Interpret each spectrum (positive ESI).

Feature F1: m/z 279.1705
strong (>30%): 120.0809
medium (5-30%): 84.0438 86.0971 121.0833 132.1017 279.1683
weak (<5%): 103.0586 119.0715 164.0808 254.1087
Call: [M+H]+ of C15H22N2O3; a weak lead is H-Phe-Leu-OH, CC(C)CC(NC(=O)C(N)Cc1ccccc1)C(=O)O or something close to it. Likely class: Carboxylic acids and derivatives. (p = 0.52). It comes off at 2.4 min.
Peaks:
  279.1683 C15H23N2O3+ (precursor)
  132.1017 C6H14NO2+
  120.0809 C8H10N+
  86.0971 C5H12N+
  84.0438 C4H6NO+

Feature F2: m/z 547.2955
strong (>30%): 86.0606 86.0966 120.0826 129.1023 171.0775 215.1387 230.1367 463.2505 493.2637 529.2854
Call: Ion C24H43N4O10+, likely [M+H]+ of C24H42N4O10; structure open. A better scan would help confirm this. (p = 0.72). It comes off at 2.4 min.
Peaks:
  529.2854 C24H41N4O9+ (H2O lost)
  493.2637 C24H37N4O7+ (3 H2O lost)
  215.1387 C10H19N2O3+
  171.0775 C10H9N3+•
  129.1023 C6H13N2O+
  86.0966 C5H12N+
  86.0606 C4H8NO+

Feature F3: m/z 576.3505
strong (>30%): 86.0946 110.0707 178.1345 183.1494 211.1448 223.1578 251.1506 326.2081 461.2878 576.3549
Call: Unknown. It comes off at 2.5 min.

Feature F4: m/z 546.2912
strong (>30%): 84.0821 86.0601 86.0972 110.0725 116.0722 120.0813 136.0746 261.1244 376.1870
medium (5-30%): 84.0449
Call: Ion C27H40N5O7+, likely [M+H]+ of C27H39N5O7; structure open. A better scan would help confirm this. (p = 0.87). It comes off at 2.4 min.
Peaks:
  261.1244 C14H17N2O3+
  136.0746 C8H10NO+
  120.0813 C8H10N+
  86.0972 C5H12N+
  86.0601 C4H8NO+
  84.0449 C4H6NO+

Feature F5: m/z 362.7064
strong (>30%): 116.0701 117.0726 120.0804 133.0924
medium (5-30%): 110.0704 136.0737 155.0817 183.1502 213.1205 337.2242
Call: Low-mass fragments fit 120.0804 C8H10N+, 116.0701 C5H10NO2+. Commonly read as 120.0804 (phenylalanine immonium), though other structures fit. It comes off at 2.7 min.

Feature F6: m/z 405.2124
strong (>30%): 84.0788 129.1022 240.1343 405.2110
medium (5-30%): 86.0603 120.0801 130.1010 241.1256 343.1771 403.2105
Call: Tentative composition C20H29N4O5+. A better scan would help confirm this. (p = 0.79). It comes off at 2.1 min.
Peaks:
  405.2110 C20H29N4O5+ (precursor)
  343.1771 C18H23N4O3+ (C2H6O2 lost)
  240.1343 C11H18N3O3+
  129.1022 C6H13N2O+
  120.0801 C8H10N+
  86.0603 C4H8NO+

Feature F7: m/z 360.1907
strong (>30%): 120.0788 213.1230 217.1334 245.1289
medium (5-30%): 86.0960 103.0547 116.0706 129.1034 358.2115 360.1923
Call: Ion C19H26N3O4+, likely [M+H]+ of C19H25N3O4; structure open. (p = 0.82). It comes off at 2.1 min.
Peaks:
  360.1923 C19H26N3O4+ (precursor)
  245.1289 C14H17N2O2+
  217.1334 C13H17N2O+
  213.1230 C10H17N2O3+
  116.0706 C5H10NO2+
  103.0547 C8H7+
  86.0960 C5H12N+
Chance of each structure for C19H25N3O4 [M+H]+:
  Phe-Pro-Pro, NC(Cc1ccccc1)C(=O)N1CCCC1C(=O)N1CCCC1C(=O)O (0.38)
  Pro-Phe-Pro, O=C(NC(Cc1ccccc1)C(=O)N1CCCC1C(=O)O)C1CCCN1 (0.14)
  other (0.48)

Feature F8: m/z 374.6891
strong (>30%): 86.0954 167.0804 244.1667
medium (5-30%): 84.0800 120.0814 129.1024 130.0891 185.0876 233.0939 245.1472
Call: Low-mass fragments fit 120.0814 C8H10N+, 86.0954 C5H12N+, 84.0800 C5H10N+. Commonly read as 120.0814 (phenylalanine immonium), 86.0954 (leucine or isoleucine immonium), 84.0800 (lysine or pipecolate immonium), though other structures fit. It comes off at 2.4 min.

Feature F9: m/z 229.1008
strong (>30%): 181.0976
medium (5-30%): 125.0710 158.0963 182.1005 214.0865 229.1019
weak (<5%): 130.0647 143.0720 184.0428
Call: [M+H]+ of C10H16N2O2S; a weak lead is cyclo(methionylpropyl), CSCCC1NC(=O)C2CCCN2C1=O or something close to it. (p = 0.64). It comes off at 2.2 min.
Peaks:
  229.1019 C10H17N2O2S+ (precursor)
  181.0976 C9H13N2O2+ (CH4S lost)
  125.0710 C6H9N2O+
Chance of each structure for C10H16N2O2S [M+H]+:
  cyclo(methionylpropyl), CSCCC1NC(=O)C2CCCN2C1=O (0.64)
  other (0.36)

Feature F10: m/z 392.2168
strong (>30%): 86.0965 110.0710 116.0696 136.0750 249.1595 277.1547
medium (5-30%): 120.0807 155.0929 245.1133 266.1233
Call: Ion C20H30N3O5+, likely [M+H]+ of C20H29N3O5; structure open. A better scan would help confirm this. (p = 0.90). It comes off at 2.2 min.
Peaks:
  277.1547 C15H21N2O3+
  266.1233 C13H18N2O4+•
  249.1595 C14H21N2O2+
  245.1133 C10H17N2O5+
  136.0750 C8H10NO+
  120.0807 C8H10N+
  116.0696 C5H10NO2+
  110.0710 C5H8N3+
  86.0965 C5H12N+
Chance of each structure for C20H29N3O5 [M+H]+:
  Leu-Tyr-Pro, CC(C)CC(N)C(=O)NC(Cc1ccc(O)cc1)C(=O)N1CCCC1C(=O)O (0.16)
  Ile-Tyr-Pro, CCC(C)C(N)C(=O)NC(Cc1ccc(O)cc1)C(=O)N1CCCC1C(=O)O (0.09)
  other (0.75)

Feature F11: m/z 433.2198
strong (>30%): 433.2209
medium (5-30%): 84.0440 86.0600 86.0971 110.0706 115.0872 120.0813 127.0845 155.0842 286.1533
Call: Ion C20H29N6O5+, likely [M+H]+ of C20H28N6O5; structure open. A better scan would help confirm this. (p = 0.87). It comes off at 2.2 min.
Peaks:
  433.2209 C20H29N6O5+ (precursor)
  286.1533 C16H20N3O2+
  155.0842 C12H11+
  120.0813 C8H10N+
  115.0872 C5H11N2O+
  110.0706 C5H8N3+
  86.0971 C5H12N+
  86.0600 C4H8NO+
  84.0440 C4H6NO+
Chance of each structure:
  N=C(N)NCCCC(NC(=O)C1CCC(=O)N1)C(=O)NC(Cc1ccccc1)C(=O)O as [M+H]+ (in silico) (0.11)
  Glu-Arg-Phe, NC(N)=NCCCC(NC(=O)C(N)CCC(=O)O)C(=O)NC(Cc1ccccc1)C(=O)O as [M+H-H2O]+ (0.03)
  other (0.86)

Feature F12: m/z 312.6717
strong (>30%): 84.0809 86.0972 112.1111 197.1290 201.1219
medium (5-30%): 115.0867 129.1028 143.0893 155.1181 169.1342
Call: Low-mass fragments fit 112.1111 C7H14N+, 86.0972 C5H12N+, 84.0809 C5H10N+. Commonly read as 86.0972 (leucine or isoleucine immonium), 84.0809 (lysine or pipecolate immonium), though other structures fit. It comes off at 2.3 min.

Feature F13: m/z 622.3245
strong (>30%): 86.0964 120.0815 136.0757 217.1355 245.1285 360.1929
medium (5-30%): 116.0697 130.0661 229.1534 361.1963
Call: [M+H]+ of C33H43N5O7; a weak lead is CC(C)C(NC(=O)C(N)Cc1ccc(O)cc1)C(=O)N1CCCC1C(=O)NC(Cc1ccccc1)C(=O)N1CCCC1C(=O)O or something close to it. (p = 0.50). It comes off at 2.7 min.
Peaks:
  245.1285 C14H17N2O2+
  229.1534 C11H21N2O3+
  136.0757 C8H10NO+
  120.0815 C8H10N+
  116.0697 C5H10NO2+
  86.0964 C5H12N+
Chance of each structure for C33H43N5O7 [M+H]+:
  CC(C)C(NC(=O)C(N)Cc1ccc(O)cc1)C(=O)N1CCCC1C(=O)NC(Cc1ccccc1)C(=O)N1CCCC1C(=O)O (0.41)
  CC(C)C(N)C(=O)NC(Cc1ccc(O)cc1)C(=O)N1CCCC1C(=O)NC(Cc1ccccc1)C(=O)N1CCCC1C(=O)O (in silico) (0.08)
  other (0.51)

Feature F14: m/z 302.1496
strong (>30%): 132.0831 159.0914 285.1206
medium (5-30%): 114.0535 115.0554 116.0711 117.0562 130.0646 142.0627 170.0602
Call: Likely trp-pro, NC(Cc1c[nH]c2ccccc12)C(=O)N1CCCC1C(=O)O or a close isomer (C16H19N3O3, [M+H]+). (p = 0.80). It comes off at 2.4 min.
Peaks:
  285.1206 C16H17N2O3+ (NH3 lost)
  170.0602 C11H8NO+
  159.0914 C10H11N2+
  130.0646 C9H8N+
  117.0562 C8H7N+•
  116.0711 C5H10NO2+
  114.0535 C5H8NO2+
Chance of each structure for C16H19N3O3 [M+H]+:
  trp-pro, NC(Cc1c[nH]c2ccccc12)C(=O)N1CCCC1C(=O)O (0.80)
  other (0.20)

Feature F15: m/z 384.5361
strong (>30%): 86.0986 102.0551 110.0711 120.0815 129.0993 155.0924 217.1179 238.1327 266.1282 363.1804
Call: Low-mass fragments fit 120.0815 C8H10N+, 102.0551 C4H8NO2+. Commonly read as 120.0815 (phenylalanine immonium), though other structures fit. It comes off at 2.1 min.

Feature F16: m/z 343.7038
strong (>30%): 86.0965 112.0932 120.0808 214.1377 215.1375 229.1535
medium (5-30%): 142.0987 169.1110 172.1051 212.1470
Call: Low-mass fragments fit 120.0808 C8H10N+, 86.0965 C5H12N+. Commonly read as 120.0808 (phenylalanine immonium), 86.0965 (leucine or isoleucine immonium), though other structures fit. It comes off at 2.6 min.

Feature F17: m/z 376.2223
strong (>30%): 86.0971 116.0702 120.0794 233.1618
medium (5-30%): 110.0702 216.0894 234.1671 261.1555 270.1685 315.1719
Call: [M+H]+ of C20H29N3O4; a weak lead is Phe-Leu-Pro, CC(C)CC(NC(=O)C(N)Cc1ccccc1)C(=O)N1CCCC1C(=O)O or something close to it. (p = 0.51). It comes off at 2.5 min.
Peaks:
  270.1685 C14H24NO4+
  216.0894 C12H12N2O2+•
  120.0794 C8H10N+
  116.0702 C5H10NO2+
  110.0702 C5H8N3+
  86.0971 C5H12N+
Chance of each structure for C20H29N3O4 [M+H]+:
  Leu-Phe-Pro, CC(C)CC(N)C(=O)NC(Cc1ccccc1)C(=O)N1CCCC1C(=O)O (0.07)
  Ile-Phe-Pro, CCC(C)C(N)C(=O)NC(Cc1ccccc1)C(=O)N1CCCC1C(=O)O (0.05)
  Phe-Ile-Pro, CCC(C)C(NC(=O)C(N)Cc1ccccc1)C(=O)N1CCCC1C(=O)O (0.05)
  Phe-Leu-Pro, CC(C)CC(NC(=O)C(N)Cc1ccccc1)C(=O)N1CCCC1C(=O)O (0.04)
  other (0.79)

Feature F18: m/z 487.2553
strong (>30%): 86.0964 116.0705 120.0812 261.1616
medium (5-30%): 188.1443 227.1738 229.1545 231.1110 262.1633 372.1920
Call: Ion C25H35N4O6+, likely [M+H]+ of C25H34N4O6; structure open. Likely class: Polypeptides. (p = 0.87). It comes off at 2.8 min.
Peaks:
  372.1920 C20H26N3O4+
  261.1616 C20H21+
  231.1110 C13H15N2O2+
  229.1545 C11H21N2O3+
  227.1738 C12H23N2O2+
  188.1443 C13H18N+
  120.0812 C8H10N+
  116.0705 C5H10NO2+
  86.0964 C5H12N+
Chance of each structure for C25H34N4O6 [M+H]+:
  CC(C)CC(NC(=O)C(Cc1ccccc1)NC(=O)C1CCC(=O)N1)C(=O)N1CCCC1C(=O)O (in silico) (0.09)
  CCC(C)C(NC(=O)C(Cc1ccccc1)NC(=O)C1CCC(=O)N1)C(=O)N1CCCC1C(=O)O (in silico) (0.05)
  other (0.86)

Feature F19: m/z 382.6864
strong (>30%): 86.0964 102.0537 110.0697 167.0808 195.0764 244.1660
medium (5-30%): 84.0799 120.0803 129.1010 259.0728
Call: Low-mass fragments fit 120.0803 C8H10N+, 102.0537 C4H8NO2+, 86.0964 C5H12N+, 84.0799 C5H10N+. Commonly read as 120.0803 (phenylalanine immonium), 86.0964 (leucine or isoleucine immonium), 84.0799 (lysine or pipecolate immonium), though other structures fit. It comes off at 2.2 min.

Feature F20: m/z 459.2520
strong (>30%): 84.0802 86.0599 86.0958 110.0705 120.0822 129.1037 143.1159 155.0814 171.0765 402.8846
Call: Low-mass fragments fit 86.0958 C5H12N+, 86.0599 C4H8NO+, 84.0802 C5H10N+. Commonly read as 86.0958 (leucine or isoleucine immonium), 84.0802 (lysine or pipecolate immonium), though other structures fit. It comes off at 2.3 min.

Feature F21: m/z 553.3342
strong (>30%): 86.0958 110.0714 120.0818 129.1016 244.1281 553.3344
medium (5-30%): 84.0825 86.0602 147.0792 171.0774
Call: [M+H]+ of C26H44N6O7; a weak lead is CC(C)CC(N)C(=O)N1CCCC1C(=O)NC(C(=O)N1CCCC1C(=O)NC(CCC(N)=O)C(=O)O)C(C)C or something close to it. (p = 0.51). It comes off at 2.4 min.
Peaks:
  553.3344 C26H45N6O7+ (precursor)
  244.1281 C10H18N3O4+
  171.0774 C10H9N3+•
  147.0792 C10H11O+
  129.1016 C6H13N2O+
  110.0714 C5H8N3+
  86.0958 C5H12N+
  86.0602 C4H8NO+
Chance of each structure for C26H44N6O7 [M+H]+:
  CC(C)CC(N)C(=O)N1CCCC1C(=O)NC(C(=O)N1CCCC1C(=O)NC(CCC(N)=O)C(=O)O)C(C)C (0.25)
  CCC(C)C(N)C(=O)N1CCCC1C(=O)NC(C(=O)N1CCCC1C(=O)NC(CCC(N)=O)C(=O)O)C(C)C (in silico) (0.04)
  other (0.71)

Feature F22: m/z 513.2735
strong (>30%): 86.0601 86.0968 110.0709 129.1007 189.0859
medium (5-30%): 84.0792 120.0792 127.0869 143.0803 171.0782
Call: Low-mass fragments fit 127.0869 C6H11N2O+, 86.0968 C5H12N+, 86.0601 C4H8NO+. Commonly read as 86.0968 (leucine or isoleucine immonium), though other structures fit. It comes off at 2.3 min.

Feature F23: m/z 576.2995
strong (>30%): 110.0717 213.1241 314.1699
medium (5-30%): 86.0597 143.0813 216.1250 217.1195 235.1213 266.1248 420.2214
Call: Tentative composition C28H42N5O8+. A better scan would help confirm this. (p = 0.72). It comes off at 2.1 min.
Peaks:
  420.2214 C20H30N5O5+
  314.1699 C14H24N3O5+
  266.1248 C11H16N5O3+
  235.1213 C16H15N2+
  217.1195 C12H15N3O+•
  213.1241 C10H17N2O3+
  143.0813 C6H11N2O2+
  110.0717 C5H8N3+
  86.0597 C4H8NO+

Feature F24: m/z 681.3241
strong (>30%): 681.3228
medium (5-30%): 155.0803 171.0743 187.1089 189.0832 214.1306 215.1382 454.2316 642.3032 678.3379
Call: No confident match or formula. It comes off at 2.1 min.

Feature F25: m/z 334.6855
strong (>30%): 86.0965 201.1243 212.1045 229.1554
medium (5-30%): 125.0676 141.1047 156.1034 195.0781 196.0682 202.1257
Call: Low-mass fragments fit 86.0965 C5H12N+. Commonly read as 86.0965 (leucine or isoleucine immonium), though other structures fit. It comes off at 2.5 min.

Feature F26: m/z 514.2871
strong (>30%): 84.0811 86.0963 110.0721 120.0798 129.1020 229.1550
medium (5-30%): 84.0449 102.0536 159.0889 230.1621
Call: Ion C23H40N5O8+, likely [M+H]+ of C23H39N5O8; structure open. A better scan would help confirm this. (p = 0.74). It comes off at 2.5 min.
Peaks:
  229.1550 C11H21N2O3+
  129.1020 C6H13N2O+
  120.0798 C8H10N+
  86.0963 C5H12N+
  84.0811 C5H10N+
  84.0449 C4H6NO+

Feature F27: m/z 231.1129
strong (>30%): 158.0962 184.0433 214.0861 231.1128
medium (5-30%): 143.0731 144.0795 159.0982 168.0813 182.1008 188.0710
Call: [M+H]+ of C13H14N2O2; a weak lead is Tetrahydroharman-3-carboxylic acid, CC1NC(C(=O)O)Cc2c1[nH]c1ccccc21 or something close to it. (p = 0.58). It comes off at 2.2 min.
Peaks:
  231.1128 C13H15N2O2+ (precursor)
  214.0861 C13H12NO2+ (NH3 lost)
  188.0710 C11H10NO2+ (C2H5N lost)
  168.0813 C12H10N+ (CH5NO2 lost)
  158.0962 C11H12N+ (C2H3NO2 lost)
  144.0795 C10H10N+ (C3H5NO2 lost)
  143.0731 C10H9N+•
Chance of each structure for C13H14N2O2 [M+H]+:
  Tetrahydroharman-3-carboxylic acid, CC1NC(C(=O)O)Cc2c1[nH]c1ccccc21 (0.21)
  other (0.79)

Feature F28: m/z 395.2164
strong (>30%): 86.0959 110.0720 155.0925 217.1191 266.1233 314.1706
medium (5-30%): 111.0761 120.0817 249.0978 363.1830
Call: Low-mass fragments fit 120.0817 C8H10N+, 86.0959 C5H12N+. Commonly read as 120.0817 (phenylalanine immonium), 86.0959 (leucine or isoleucine immonium), though other structures fit. It comes off at 2.2 min.

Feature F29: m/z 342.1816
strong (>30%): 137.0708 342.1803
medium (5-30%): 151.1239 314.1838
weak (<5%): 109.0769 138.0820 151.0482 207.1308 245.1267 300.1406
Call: Ion C19H24N3O3+, likely [M+H]+ of C19H23N3O3; structure open. A better scan would help confirm this. (p = 0.79). It comes off at 2.7 min.
Peaks:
  342.1803 C19H24N3O3+ (precursor)
  314.1838 C18H24N3O2+ (CO lost)
  245.1267 C14H17N2O2+ (C5H7NO lost)
  137.0708 C7H9N2O+
  109.0769 C6H9N2+

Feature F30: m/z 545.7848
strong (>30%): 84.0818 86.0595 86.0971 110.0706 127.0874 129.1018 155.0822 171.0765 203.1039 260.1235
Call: Low-mass fragments fit 127.0874 C6H11N2O+, 86.0971 C5H12N+, 86.0595 C4H8NO+. Commonly read as 86.0971 (leucine or isoleucine immonium), though other structures fit. It comes off at 2.2 min.

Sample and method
Organism listed for the study: Homo sapiens
Instrument: maXis
Preparation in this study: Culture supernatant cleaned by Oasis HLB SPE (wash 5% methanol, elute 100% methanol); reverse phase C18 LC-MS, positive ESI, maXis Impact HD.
Sample: strain: Prevotella bivia DNF00188; setting: anaerobic; medium: reinforced clostridial medium; method: C18 reverse phase, positive ESI, maXis Impact HD; material: culture supernatant; extract: SPE, 100% methanol elution
Title: HMP cultures full set
